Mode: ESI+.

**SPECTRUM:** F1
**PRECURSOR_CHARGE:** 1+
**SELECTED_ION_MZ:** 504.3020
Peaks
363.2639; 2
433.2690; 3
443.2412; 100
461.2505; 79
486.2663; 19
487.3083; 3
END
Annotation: Ion formula probably C23H48NNaO7P+. A better scan would help confirm this. Elutes at 1325 s.

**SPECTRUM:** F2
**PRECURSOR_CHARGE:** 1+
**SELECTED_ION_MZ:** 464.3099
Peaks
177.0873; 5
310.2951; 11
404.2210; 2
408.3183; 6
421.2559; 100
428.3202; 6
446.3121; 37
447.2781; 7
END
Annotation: Composition C23H47NO6P+; not identified further. Likely class: Glycerophospholipids. A better scan would help confirm this. Estimated probability 0.97. Elutes at 1327 s.

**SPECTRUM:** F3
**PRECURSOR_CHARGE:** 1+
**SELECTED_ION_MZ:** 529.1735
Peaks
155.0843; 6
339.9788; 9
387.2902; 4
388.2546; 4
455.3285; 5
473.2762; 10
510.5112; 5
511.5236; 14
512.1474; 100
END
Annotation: Formula candidates: C21H29N4O12+ 0.60. Under C21H29N4O12+: assigned ions: 512.1474 C21H26N3O12+, 155.0843 C12H11+. Mass differences fit NH3 to 512.1474. Elutes at 1329 s.

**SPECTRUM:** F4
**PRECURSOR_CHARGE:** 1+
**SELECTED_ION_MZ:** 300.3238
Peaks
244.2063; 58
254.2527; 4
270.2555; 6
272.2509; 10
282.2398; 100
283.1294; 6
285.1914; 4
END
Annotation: Composition C19H42NO+; not identified further. A better scan would help confirm this. Elutes at 1335 s.

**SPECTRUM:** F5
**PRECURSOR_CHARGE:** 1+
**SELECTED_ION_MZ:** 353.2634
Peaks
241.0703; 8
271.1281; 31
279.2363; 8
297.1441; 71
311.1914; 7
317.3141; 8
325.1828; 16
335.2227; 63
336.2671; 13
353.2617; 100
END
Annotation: Ion formula probably C19H38NaO4+. Another ion of the same compound would help confirm this. Much of the strong signal is not assigned to this ion. Elutes at 1336 s.

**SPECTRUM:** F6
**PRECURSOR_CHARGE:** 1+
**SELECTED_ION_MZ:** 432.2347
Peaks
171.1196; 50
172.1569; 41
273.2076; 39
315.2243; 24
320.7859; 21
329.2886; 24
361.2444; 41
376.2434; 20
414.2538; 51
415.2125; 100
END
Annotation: Ion formula probably C24H34NO6+. Elutes at 1337 s.

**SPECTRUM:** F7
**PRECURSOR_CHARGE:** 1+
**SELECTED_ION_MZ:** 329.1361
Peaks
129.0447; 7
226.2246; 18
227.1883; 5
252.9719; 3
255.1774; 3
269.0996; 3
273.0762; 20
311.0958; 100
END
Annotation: Ion formula probably C19H21O5+. A better scan would help confirm this. Much of the strong signal is not assigned to this ion. Elutes at 1357 s.

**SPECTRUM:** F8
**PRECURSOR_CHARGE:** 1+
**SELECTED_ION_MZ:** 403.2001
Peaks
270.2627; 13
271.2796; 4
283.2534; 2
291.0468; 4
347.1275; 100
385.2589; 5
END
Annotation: Ion formula probably C23H32O4P+. A better scan would help confirm this. Much of the strong signal is not assigned to this ion. Elutes at 1363 s.

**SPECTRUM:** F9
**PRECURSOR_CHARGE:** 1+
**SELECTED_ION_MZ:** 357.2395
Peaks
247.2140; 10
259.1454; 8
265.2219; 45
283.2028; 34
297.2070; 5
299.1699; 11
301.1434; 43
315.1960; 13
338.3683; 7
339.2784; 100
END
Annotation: Composition C23H33O3+; not identified further. A better scan would help confirm this. Much of the strong signal is not assigned to this ion. Elutes at 1365 s.

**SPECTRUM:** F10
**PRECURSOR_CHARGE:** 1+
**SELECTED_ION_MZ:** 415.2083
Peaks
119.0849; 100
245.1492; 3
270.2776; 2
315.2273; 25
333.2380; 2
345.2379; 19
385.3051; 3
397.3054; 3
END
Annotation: Ion formula probably C24H31O6+. Estimated probability 0.51. Elutes at 1366 s.
Possible structures for C24H30O6 [M+H]+ (probability): CCc1ccc(C2OC3COC(c4ccc(CC)cc4)OC3C(C(O)CO)O2)cc1, p=0.20 | Dimethyldibenzylidene sorbitol, Cc1ccc(C2OC3COC(c4ccc(C)c(C)c4)OC3C(C(O)CO)O2)cc1C, p=0.05 | not listed, p=0.75
Fragment ions: 119.0849 C9H11+

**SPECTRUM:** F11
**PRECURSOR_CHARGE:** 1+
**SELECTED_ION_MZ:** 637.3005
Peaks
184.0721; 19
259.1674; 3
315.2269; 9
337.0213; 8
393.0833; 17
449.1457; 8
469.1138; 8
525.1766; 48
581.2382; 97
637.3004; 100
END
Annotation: Ion formula probably C33H51O8P2+. Estimated probability 0.61. Elutes at 1371 s.
Possible structures for C33H50O8P2 [M+H]+ (probability): CC(C)(C)c1ccc(OP2(=O)OCC3(CO2)COP(=O)(Oc2ccc(C(C)(C)C)cc2C(C)(C)C)OC3)c(C(C)(C)C)c1, p=0.41 | not listed, p=0.59
Fragment ions: 637.3004 precursor | 581.2382 C29H43O8P2+ (loss of C4H8) | 525.1766 C25H35O8P2+ | 469.1138 C21H27O8P2+ | 449.1457 C19H31O8P2+ | 393.0833 C15H23O8P2+ | 337.0213 C11H15O8P2+ | 184.0721 C9H12O4+•

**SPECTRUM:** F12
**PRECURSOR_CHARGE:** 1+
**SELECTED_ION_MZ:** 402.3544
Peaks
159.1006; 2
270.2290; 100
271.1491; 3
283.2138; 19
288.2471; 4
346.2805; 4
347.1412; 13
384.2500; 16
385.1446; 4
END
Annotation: Ion formula probably C23H48NO4+. A better scan would help confirm this. Much of the strong signal is not assigned to this ion. Elutes at 1385 s.

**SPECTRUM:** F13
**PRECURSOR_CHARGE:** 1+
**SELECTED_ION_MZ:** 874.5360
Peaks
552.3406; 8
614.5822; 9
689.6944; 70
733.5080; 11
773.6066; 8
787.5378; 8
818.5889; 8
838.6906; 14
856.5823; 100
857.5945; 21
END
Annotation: Ion formula probably C45H81NO13P+. Another ion of the same compound would help confirm this. Much of the strong signal is not assigned to this ion. Elutes at 1391 s.

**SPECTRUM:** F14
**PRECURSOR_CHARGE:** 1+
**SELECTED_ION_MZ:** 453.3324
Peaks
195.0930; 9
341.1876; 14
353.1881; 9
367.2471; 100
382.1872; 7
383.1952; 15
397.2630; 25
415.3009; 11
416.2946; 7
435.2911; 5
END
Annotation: Ion formula probably C30H45O3+. A better scan would help confirm this. Much of the strong signal is not assigned to this ion. Elutes at 1393 s.

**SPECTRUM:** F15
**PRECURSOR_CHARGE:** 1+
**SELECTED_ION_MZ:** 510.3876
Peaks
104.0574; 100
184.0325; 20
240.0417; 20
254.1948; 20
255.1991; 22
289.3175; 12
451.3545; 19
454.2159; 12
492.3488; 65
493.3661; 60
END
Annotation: Ion formula probably C26H57NO6P+. A better scan would help confirm this. Elutes at 1395 s.

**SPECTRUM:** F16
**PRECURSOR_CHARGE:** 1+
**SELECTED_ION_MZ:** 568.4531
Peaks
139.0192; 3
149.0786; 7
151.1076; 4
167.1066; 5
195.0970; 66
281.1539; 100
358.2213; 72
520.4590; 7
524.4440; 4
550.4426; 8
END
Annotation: Ion formula probably C33H62NO6+. A better scan would help confirm this. Elutes at 1402 s.

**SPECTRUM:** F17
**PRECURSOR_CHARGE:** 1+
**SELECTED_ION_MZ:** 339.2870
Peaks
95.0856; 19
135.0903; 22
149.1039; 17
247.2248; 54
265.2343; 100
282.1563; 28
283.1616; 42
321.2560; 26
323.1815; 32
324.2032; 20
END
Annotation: Ion formula probably C21H39O3+. Much of the strong signal is not assigned to this ion. Elutes at 1409 s.

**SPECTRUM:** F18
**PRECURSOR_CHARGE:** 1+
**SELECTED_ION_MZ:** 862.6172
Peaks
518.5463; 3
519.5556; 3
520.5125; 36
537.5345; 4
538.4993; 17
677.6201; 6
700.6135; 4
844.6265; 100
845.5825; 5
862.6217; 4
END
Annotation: Ion formula probably C46H88NO13+. Much of the strong signal is not assigned to this ion. Elutes at 1410 s.

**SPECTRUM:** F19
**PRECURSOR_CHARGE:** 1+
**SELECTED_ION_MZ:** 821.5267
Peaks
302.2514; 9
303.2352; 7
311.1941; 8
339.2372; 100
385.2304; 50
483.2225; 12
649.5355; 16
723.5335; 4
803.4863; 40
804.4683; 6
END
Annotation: Ion formula probably C46H78O10P+. A better scan would help confirm this. Elutes at 1411 s.

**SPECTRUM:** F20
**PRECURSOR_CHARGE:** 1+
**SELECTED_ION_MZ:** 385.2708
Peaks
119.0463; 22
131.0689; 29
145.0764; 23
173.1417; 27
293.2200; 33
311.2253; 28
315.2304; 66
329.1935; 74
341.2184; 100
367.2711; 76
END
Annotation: Ion formula probably C25H37O3+. A better scan would help confirm this. Much of the strong signal is not assigned to this ion. Elutes at 1416 s.

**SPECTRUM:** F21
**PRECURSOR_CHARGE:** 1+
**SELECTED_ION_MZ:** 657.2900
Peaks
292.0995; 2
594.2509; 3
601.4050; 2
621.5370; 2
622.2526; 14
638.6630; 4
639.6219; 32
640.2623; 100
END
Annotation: Mass differences fit NH3 to 640.2623, H2O + NH3 to 622.2526. Elutes at 1417 s.

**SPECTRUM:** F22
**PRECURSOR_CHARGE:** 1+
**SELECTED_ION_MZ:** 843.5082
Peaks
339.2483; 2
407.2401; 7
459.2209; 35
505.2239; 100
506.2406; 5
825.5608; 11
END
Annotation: Ion formula probably C46H77NaO10P+. A better scan would help confirm this. Elutes at 1418 s.

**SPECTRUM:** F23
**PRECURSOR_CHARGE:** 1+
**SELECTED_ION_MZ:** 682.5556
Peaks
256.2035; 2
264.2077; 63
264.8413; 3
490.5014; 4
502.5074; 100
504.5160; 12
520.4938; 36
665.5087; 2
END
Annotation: Likely the lipid HexCer 34:1;O2 (C40H77NO8, [M+H-H2O]+). A better scan would help confirm this. Estimated probability 0.72. Elutes at 1422 s.
Fragment ions: 264.2077 C17H28O2+•

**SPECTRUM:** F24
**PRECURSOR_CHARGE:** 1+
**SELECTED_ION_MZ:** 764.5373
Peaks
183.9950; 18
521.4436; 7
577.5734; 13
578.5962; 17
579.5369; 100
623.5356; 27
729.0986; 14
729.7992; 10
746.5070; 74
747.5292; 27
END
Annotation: Ion formula probably C40H79NO10P+. Elutes at 1423 s.

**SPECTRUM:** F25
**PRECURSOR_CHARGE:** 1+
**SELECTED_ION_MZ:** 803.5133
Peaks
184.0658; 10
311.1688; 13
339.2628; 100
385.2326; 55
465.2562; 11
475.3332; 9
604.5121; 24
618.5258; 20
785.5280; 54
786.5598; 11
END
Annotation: Ion formula probably C46H76O9P+. Elutes at 1426 s.
Fragment ions: 465.2562 C22H42O8P+ | 385.2326 C17H38O7P+ | 339.2628 C17H40O4P+

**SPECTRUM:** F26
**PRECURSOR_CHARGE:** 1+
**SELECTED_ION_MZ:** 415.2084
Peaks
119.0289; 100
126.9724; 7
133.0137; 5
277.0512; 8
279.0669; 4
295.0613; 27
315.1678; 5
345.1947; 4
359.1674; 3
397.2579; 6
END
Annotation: Ion formula probably C24H31O6+. A better scan would help confirm this. Much of the strong signal is not assigned to this ion. Elutes at 1430 s.

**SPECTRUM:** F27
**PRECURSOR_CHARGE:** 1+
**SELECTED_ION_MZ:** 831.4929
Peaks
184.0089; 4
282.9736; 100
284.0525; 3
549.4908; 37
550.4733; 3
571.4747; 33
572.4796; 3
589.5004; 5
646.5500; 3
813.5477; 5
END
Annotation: Tentatively the lipid PI 32:1 (C41H77O13P, [M+Na]+). Another ion of the same compound would help confirm this. Estimated probability 0.56. Elutes at 1440 s.
Fragment ions: 589.5004 C34H69O7+

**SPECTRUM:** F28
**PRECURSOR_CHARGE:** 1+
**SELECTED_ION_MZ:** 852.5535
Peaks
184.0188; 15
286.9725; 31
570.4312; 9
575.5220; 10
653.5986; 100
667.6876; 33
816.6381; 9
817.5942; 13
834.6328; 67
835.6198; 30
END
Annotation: Ion formula probably C43H83NO13P+. Another ion of the same compound would help confirm this. Elutes at 1442 s.

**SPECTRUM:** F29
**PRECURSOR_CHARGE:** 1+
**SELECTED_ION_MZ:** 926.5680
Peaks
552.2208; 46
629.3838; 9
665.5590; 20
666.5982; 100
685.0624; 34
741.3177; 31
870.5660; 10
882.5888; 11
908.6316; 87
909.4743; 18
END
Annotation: Ion formula probably C49H85NO13P+. A better scan would help confirm this. Elutes at 1444 s.

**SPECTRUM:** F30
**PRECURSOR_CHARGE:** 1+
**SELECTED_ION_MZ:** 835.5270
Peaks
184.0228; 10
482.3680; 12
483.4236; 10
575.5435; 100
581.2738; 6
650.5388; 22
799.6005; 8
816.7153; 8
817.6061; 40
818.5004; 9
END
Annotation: Ion formula probably C43H80O13P+. A better scan would help confirm this. Elutes at 1445 s.

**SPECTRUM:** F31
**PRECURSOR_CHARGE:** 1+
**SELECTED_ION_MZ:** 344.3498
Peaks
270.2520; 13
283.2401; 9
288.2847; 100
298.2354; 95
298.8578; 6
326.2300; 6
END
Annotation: Composition C21H46NO2+; not identified further. A better scan would help confirm this. Much of the strong signal is not assigned to this ion. Elutes at 1449 s.

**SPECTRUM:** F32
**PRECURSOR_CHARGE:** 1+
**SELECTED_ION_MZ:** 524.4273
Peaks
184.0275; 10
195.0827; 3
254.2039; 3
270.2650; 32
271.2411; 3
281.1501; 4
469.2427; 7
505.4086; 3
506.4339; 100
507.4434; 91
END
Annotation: Ion formula probably C31H58NO5+. A better scan would help confirm this. Elutes at 1450 s.

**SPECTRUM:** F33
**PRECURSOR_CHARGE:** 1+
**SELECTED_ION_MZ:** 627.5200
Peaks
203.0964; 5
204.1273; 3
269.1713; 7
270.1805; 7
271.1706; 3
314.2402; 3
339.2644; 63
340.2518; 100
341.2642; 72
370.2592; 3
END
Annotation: Ion formula probably C41H69O4+. What was isolated is the M+2 isotope of that ion. Elutes at 1464 s.

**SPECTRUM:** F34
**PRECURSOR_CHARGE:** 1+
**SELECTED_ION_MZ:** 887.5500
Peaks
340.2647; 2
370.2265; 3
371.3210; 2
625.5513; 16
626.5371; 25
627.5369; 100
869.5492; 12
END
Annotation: Ion formula probably C47H82O13P+. What was isolated is the M+2 isotope of that ion. Elutes at 1470 s.

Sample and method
Source: Homo sapiens
Acquired on: LTQ Orbitrap Velos
Preparation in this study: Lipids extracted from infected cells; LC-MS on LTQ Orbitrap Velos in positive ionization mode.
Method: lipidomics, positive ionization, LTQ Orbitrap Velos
Dose: MOI 5
Time: 60 h post-infection
Treatment: icSARS-CoV delta ORF6 mutant infection
Strain: 2B4
Material: cells
Data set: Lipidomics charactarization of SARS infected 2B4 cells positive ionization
Keywords: proteomics
